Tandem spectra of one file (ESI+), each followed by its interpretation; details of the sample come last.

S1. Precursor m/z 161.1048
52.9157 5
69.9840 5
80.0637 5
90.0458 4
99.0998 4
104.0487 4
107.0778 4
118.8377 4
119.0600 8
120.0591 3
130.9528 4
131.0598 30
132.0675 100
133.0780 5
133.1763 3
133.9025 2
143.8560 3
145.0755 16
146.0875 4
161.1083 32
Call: Ion C10H13N2+, likely [M+H]+ of C10H12N2; structure open. Estimated probability 0.88. Retention 1.8 min.
Peak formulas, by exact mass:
161.1083 = C10H13N2+ precursor
145.0755 = C9H9N2+
131.0598 = C8H7N2+
119.0600 = C7H7N2+
104.0487 = C7H6N+
Candidates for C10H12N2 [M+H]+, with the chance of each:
2-propyl-1H-benzimidazole, CCCc1nc2ccccc2[nH]1 0.24
other 0.76

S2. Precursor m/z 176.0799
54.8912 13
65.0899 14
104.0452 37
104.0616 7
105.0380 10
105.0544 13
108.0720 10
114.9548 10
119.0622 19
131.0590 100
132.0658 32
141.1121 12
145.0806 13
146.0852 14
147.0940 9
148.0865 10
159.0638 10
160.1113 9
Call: Mass differences fit CO to 148.0865, CH3NO to 131.0590. Fragments with one fitting formula: 105.0544 C4H9O3+. Retention 0.6 min.

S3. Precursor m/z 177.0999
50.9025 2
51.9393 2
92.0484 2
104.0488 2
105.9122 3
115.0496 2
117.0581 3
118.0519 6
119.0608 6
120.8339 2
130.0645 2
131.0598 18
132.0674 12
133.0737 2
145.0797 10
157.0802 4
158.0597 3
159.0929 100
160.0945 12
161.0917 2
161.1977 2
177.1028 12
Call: Ion C10H13N2O+, likely [M+H]+ of C10H12N2O; structure open. Estimated probability 0.88. Retention 0.8 min.
Peak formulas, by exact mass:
177.1028 = C10H13N2O+ precursor
159.0929 = C10H11N2+
131.0598 = C8H7N2+
119.0608 = C7H7N2+
Candidates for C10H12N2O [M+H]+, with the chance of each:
3-(1H-benzimidazol-2-yl)propan-1-ol, OCCCc1nc2ccccc2[nH]1 0.45
other 0.55

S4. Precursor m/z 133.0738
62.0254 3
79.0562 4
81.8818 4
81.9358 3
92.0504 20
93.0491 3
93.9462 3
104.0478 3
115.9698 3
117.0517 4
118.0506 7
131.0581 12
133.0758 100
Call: Ion formula C8H9N2+; adduct and structure open. A better scan would help confirm this. Retention 0.7 min.

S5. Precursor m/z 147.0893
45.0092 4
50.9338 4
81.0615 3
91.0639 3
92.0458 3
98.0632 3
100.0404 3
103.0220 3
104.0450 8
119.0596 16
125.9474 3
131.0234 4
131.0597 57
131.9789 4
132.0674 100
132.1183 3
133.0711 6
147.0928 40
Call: [M+H]+ of C9H10N2; best candidate, uncertain: 2-Ethylbenzimidazole, CCc1nc2ccccc2[nH]1. A better scan would help confirm this. Estimated probability 0.50. Retention 0.9 min.
Peak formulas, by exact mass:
147.0928 = C9H11N2+ precursor
131.0597 = C8H7N2+
119.0596 = C7H7N2+
Candidates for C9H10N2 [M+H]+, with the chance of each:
2-Ethylbenzimidazole, CCc1nc2ccccc2[nH]1 0.50
other 0.50

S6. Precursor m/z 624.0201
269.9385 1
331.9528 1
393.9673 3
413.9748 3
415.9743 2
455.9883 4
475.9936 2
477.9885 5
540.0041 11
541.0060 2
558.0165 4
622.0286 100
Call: Reads as inorganic or metal-containing ion. A better scan would help confirm this. Estimated probability 0.75. Retention 0.0 min.

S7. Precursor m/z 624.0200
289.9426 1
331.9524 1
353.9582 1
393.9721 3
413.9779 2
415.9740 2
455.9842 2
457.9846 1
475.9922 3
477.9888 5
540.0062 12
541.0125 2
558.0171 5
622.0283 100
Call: Reads as inorganic or metal-containing ion. A better scan would help confirm this. Estimated probability 0.77. Retention 1.1 min.

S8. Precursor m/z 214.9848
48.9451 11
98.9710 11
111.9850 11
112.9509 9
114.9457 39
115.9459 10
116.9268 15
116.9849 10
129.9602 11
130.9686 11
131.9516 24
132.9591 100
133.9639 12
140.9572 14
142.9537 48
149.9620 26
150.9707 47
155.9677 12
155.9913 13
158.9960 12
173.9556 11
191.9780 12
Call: Reads as inorganic or metal-containing ion. A better scan would help confirm this. Estimated probability 0.78. Retention 0.1 min.

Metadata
MS platform: impact
Study design: Marine sea surface water and sea spray aerosol samples were collected over a period of weeks in a mesocosm-type study (CAICE). Surface water was extracted on C18 or carbon (CARB) solid-phase filters and compared with aerosol samples by LC-MS.
Extract: C18 solid-phase filter
Method: injection 20 uL
Material: sea surface water
Project: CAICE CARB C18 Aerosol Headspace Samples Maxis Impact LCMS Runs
Tags: CAICE
Accession: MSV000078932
